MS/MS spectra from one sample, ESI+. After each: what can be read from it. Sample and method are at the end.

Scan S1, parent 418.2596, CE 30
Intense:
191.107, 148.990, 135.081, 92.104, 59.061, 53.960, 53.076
Ion formula C24H36NO5+; adduct and structure open. A better scan would help confirm this. Some main peaks are unassigned, so the spectrum may be mixed. The spectrum may be mixed. Observed at 78 s.

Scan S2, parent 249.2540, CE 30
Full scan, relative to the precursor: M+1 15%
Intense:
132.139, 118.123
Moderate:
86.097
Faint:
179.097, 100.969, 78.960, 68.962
By mass alone: 132.139 C7H18NO+, 118.123 C6H16NO+. Observed at 79 s.

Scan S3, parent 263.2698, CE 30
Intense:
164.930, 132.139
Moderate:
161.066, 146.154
Tentative composition C14H35N2O2+. A better scan would help confirm this. Confidence 0.82. The spectrum may be mixed. Observed at 79 s.
Assigned peaks: 132.139 C7H18NO+ | 146.154 C8H20NO+

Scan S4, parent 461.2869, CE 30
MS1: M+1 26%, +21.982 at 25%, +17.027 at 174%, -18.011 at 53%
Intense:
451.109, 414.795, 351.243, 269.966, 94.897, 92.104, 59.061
Tentative composition C22H46KO7+. This ion alone may not settle the call. Some main peaks are unassigned, so the spectrum may be mixed. Observed at 79 s.

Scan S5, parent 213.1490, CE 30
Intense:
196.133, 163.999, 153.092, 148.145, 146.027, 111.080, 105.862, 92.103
Ion formula C12H21O3+; adduct and structure open. A better scan would help confirm this. Some main peaks are unassigned, so the spectrum may be mixed. The spectrum may be mixed. Observed at 80 s.

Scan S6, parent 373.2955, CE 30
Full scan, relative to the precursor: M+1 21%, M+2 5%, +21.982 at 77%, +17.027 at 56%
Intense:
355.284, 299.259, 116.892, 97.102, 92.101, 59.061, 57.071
Ion formula C21H41O5+; adduct and structure open. A better scan would help confirm this. Some main peaks are unassigned, so the spectrum may be mixed. Observed at 80 s.

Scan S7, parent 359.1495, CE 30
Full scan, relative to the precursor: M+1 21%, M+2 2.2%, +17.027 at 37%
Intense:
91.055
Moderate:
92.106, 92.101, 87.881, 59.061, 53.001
Tentative composition C20H23O6+. A better scan would help confirm this. Confidence 0.74. Observed at 81 s.
Assigned peaks: 91.055 C7H7+

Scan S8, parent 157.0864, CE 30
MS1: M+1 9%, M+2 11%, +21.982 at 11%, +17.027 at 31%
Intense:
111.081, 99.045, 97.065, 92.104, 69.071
Ion C8H13O3+, likely [M+H]+ of C8H12O3; structure open. Confidence 0.82. Observed at 82 s.
Assigned peaks: 69.071 C5H9+ (C3H4O3 lost) | 97.065 C6H9O+ (C2H4O2 lost) | 99.045 C5H7O2+ (C3H6O lost) | 111.081 C7H11O+ (CH2O2 lost)

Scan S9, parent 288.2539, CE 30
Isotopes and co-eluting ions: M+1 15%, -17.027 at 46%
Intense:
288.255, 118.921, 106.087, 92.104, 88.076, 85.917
[M+H]+ of C16H33NO3; a weak lead is Lauryl diethanolamide, CCCCCCCCCCCC(=O)N(CCO)CCO or something close to it. Confidence 0.62. Observed at 83 s.
Candidates for C16H33NO3 [M+H]+, with the chance of each: Lauryl diethanolamide, CCCCCCCCCCCC(=O)N(CCO)CCO 0.48 | not listed 0.52
Assigned peaks: 88.076 C4H10NO+ | 106.087 C4H12NO2+ | 288.255 C16H34NO3+ (precursor)

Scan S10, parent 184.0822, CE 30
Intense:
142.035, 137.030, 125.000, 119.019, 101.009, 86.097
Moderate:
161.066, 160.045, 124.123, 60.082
Mass differences fit C3H6 to 142.035. The spectrum may be mixed. Observed at 83 s.

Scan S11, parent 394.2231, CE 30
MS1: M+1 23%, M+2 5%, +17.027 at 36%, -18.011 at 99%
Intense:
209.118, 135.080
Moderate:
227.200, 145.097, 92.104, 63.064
[M+NH4]+ of C21H28O6, probably Bisphenol A bis(2,3-dihydroxypropyl) ether, CC(C)(c1ccc(OCC(O)CO)cc1)c1ccc(OCC(O)CO)cc1. A better scan would help confirm this. Confidence 0.84. Observed at 83 s.
Candidates for C21H28O6 [M+NH4]+, with the chance of each: Bisphenol A bis(2,3-dihydroxypropyl) ether, CC(C)(c1ccc(OCC(O)CO)cc1)c1ccc(OCC(O)CO)cc1 0.84 | not listed 0.16
Assigned peaks: 135.080 C9H11O+ | 209.118 C12H17O3+ (*C(C)(C)c1ccc(OCC(O)CO)cc1)

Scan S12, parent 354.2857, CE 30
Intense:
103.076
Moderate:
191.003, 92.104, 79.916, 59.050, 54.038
Tentative composition C17H40NO6+. Likely class: Organooxygen compounds. Confidence 0.71. Observed at 85 s.
Candidates for C17H36O6 [M+NH4]+, with the chance of each: CCCCCCOCCOCCOCCOCCOCCOC 0.16 | 1,7-bis[2-(2-methoxyethoxy)ethoxy]heptane, COCCOCCOCCCCCCCOCCOCCOC 0.03 | not listed 0.81
Assigned peaks: 59.050 C3H7O+ | 103.076 C5H11O2+

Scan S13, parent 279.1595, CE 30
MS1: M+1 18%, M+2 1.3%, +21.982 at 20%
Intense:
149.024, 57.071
[M+H]+ of C16H22O4; a weak lead is Dibutyl phthalate, CCCCOC(=O)c1ccccc1C(=O)OCCCC or something close to it. Confidence 0.52. Observed at 87 s.
Candidates for C16H22O4 [M+H]+, with the chance of each: Dibutyl phthalate, CCCCOC(=O)c1ccccc1C(=O)OCCCC 0.52 | Diisobutyl phthalate, CC(C)COC(=O)c1ccccc1C(=O)OCC(C)C 0.11 | MEHP, CCCCC(CC)COC(=O)c1ccccc1C(=O)O 0.04 | not listed 0.33
Assigned peaks: 57.071 C4H9+ | 149.024 C8H5O3+

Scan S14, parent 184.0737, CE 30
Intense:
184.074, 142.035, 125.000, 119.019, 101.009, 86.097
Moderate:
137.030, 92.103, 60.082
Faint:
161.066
Ion formula C5H15NO4P+; adduct and structure open. May be an in-source fragment. The spectrum may be mixed. Observed at 87 s.

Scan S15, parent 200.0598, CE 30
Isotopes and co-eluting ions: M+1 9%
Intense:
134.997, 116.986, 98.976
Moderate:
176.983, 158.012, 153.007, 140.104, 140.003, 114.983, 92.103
Likely calcium adduct ion: CaC7H14NO3+. Confidence 0.78. Observed at 87 s.

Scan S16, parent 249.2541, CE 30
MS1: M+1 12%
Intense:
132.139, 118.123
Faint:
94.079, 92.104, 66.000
By mass alone: 132.139 C7H18NO+, 118.123 C6H16NO+. Observed at 88 s.

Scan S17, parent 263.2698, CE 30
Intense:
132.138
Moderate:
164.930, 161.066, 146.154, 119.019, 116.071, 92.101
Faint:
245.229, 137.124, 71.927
Tentative composition C14H35N2O2+. Confidence 0.83. The spectrum may be mixed. Observed at 88 s.
Assigned peaks: 132.138 C7H18NO+ | 146.154 C8H20NO+

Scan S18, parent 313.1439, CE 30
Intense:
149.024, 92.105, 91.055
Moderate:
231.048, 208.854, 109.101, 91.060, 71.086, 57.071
[M+H]+ of C19H20O4; probably Benzyl butyl phthalate, CCCCOC(=O)c1ccccc1C(=O)OCc1ccccc1 or a near isomer. Likely class: Benzene and substituted derivatives. Confidence 0.87. The spectrum may be mixed. Observed at 88 s.
Candidates for C19H20O4 [M+H]+, with the chance of each: Benzyl butyl phthalate, CCCCOC(=O)c1ccccc1C(=O)OCc1ccccc1 0.87 | not listed 0.13
Assigned peaks: 57.071 C4H9+ | 71.086 C5H11+ | 91.055 C7H7+ | 109.101 C8H13+ | 149.024 C8H5O3+

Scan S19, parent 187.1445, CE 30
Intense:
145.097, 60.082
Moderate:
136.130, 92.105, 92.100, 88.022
Tentative composition C9H19N2O2+. A better scan would help confirm this. Confidence 0.82. The spectrum may be mixed. Observed at 89 s.
Assigned peaks: 60.082 C3H10N+ | 145.097 C6H13N2O2+ (C3H6 lost)

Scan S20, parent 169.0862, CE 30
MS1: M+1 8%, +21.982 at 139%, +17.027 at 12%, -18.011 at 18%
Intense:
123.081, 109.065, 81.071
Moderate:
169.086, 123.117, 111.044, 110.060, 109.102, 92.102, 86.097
Mass differences fit CH2O2 to 123.081, C2H4O2 to 109.065. By mass alone: 123.081 C8H11O+, 109.102 C8H13+, 109.065 C7H9O+, 81.071 C6H9+. Observed at 89 s.

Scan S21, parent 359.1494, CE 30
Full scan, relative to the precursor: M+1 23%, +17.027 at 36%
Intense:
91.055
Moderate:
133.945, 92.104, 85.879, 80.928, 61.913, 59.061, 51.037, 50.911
Tentative composition C20H23O6+. Confidence 0.51. Observed at 91 s.
Assigned peaks: 91.055 C7H7+

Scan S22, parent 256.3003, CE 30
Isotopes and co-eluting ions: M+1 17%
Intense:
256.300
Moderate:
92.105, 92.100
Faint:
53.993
Tentative composition C17H38N+. Observed at 91 s.

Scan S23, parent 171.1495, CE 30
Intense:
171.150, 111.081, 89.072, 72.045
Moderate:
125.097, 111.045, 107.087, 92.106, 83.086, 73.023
[M+H]+ of C9H18N2O; best candidate, uncertain: 3-Cyclohexyl-1,1-dimethylurea, CN(C)C(=O)NC1CCCCC1. Confidence 0.60. The spectrum may be mixed. Observed at 91 s.
Candidates for C9H18N2O [M+H]+, with the chance of each: 3-Cyclohexyl-1,1-dimethylurea, CN(C)C(=O)NC1CCCCC1 0.60 | not listed 0.40
Assigned peaks: 72.045 C3H6NO+ (C6H13N lost) | 83.086 C6H11+ (C3H8N2O lost) | 89.072 C3H9N2O+ (C6H10 lost) | 107.087 C8H11+ (CH8N2O lost) | 111.081 C7H11O+ (C2H8N2 lost) | 125.097 C8H13O+ (CH6N2 lost) | 171.150 C9H19N2O+ (precursor)

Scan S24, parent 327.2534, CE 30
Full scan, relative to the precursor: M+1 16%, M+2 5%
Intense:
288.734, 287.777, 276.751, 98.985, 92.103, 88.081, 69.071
Ion formula C19H35O4+; adduct and structure open. May be an in-source fragment. Some main peaks are unassigned, so the spectrum may be mixed. Observed at 91 s.

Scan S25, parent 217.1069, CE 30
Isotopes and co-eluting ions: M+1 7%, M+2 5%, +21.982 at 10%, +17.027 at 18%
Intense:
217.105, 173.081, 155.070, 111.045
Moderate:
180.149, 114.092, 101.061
By mass alone: 114.092 C6H12NO+, 111.045 C6H7O2+, 101.061 C5H9O2+. Observed at 91 s.

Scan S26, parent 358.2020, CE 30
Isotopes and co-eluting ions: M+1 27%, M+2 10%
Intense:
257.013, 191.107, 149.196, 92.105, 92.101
Tentative composition C21H28NO4+. Some main peaks are unassigned, so the spectrum may be mixed. Observed at 92 s.

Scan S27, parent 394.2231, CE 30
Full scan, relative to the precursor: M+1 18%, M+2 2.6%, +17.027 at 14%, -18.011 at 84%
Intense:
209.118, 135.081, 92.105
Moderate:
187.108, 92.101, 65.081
[M+NH4]+ of C21H28O6, probably Bisphenol A bis(2,3-dihydroxypropyl) ether, CC(C)(c1ccc(OCC(O)CO)cc1)c1ccc(OCC(O)CO)cc1. A better scan would help confirm this. Confidence 0.75. Observed at 92 s.
Candidates for C21H28O6 [M+NH4]+, with the chance of each: Bisphenol A bis(2,3-dihydroxypropyl) ether, CC(C)(c1ccc(OCC(O)CO)cc1)c1ccc(OCC(O)CO)cc1 0.75 | not listed 0.25
Assigned peaks: 135.081 C9H11O+ | 209.118 C12H17O3+ (*C(C)(C)c1ccc(OCC(O)CO)cc1)

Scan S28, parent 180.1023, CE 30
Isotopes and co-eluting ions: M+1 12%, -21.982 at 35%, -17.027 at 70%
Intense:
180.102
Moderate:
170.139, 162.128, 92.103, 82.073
Tentative composition C10H14NO2+. Observed at 93 s.

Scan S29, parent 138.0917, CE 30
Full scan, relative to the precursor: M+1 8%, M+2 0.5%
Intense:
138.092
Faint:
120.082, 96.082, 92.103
Ion C8H12NO+, likely [M+H]+ of C8H11NO; structure open. Confidence 0.74. Observed at 93 s.
Assigned peaks: 96.082 C6H10N+ (C2H2O lost) | 120.082 C8H10N+ (H2O lost) | 138.092 C8H12NO+ (precursor)

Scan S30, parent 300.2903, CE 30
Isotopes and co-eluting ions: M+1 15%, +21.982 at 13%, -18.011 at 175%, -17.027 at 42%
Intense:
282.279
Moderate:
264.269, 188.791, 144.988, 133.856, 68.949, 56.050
Ion C18H38NO2+, likely [M+H]+ of C18H37NO2; structure open. Observed at 95 s.

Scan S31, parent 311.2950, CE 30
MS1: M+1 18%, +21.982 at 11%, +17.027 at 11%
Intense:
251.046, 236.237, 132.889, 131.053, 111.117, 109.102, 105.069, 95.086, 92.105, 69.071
Tentative composition C20H39O2+. Some main peaks are unassigned, so the spectrum may be mixed. Observed at 95 s.

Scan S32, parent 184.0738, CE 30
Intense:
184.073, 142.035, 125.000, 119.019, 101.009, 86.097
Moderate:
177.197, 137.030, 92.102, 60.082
Ion formula C5H15NO4P+; adduct and structure open. May be an in-source fragment. The spectrum may be mixed. Observed at 96 s.

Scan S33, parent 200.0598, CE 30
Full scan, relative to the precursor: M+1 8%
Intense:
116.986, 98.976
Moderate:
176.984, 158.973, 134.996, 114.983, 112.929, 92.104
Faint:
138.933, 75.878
Likely calcium adduct ion: CaC7H14NO3+. Confidence 0.78. Observed at 96 s.

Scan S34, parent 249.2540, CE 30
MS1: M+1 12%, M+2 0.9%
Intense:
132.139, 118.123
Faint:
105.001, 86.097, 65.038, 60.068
By mass alone: 132.139 C7H18NO+, 118.123 C6H16NO+. Observed at 97 s.

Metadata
Organism: Homo sapiens
Instrument: Thermo Q Exactive Orbitrap
Strain: A375
Extract: methanol
Method: positive ion mode, C18 reversed phase
Material: melanoma cells
This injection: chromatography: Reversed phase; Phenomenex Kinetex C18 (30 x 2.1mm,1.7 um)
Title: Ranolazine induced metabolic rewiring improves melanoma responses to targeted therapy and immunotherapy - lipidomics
